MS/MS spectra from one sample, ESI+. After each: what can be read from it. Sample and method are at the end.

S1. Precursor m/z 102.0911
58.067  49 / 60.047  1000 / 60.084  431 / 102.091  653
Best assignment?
Tentative composition C5H12NO+. Possibly formed in the source. Retention time: 450 s.

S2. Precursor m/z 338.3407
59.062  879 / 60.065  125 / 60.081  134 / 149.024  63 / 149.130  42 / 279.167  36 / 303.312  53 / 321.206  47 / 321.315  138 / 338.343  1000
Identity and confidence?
Losses from the precursor: NH3 to 321.315. Fragments with one fitting formula: 60.081 C3H10N+. Retention time: 451 s.

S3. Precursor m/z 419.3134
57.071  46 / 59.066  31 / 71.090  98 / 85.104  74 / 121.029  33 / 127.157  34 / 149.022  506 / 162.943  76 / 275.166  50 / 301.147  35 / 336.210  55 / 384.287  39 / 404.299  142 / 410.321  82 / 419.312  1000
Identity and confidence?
Tentative composition C24H44NaO4+. Retention time: 451 s.

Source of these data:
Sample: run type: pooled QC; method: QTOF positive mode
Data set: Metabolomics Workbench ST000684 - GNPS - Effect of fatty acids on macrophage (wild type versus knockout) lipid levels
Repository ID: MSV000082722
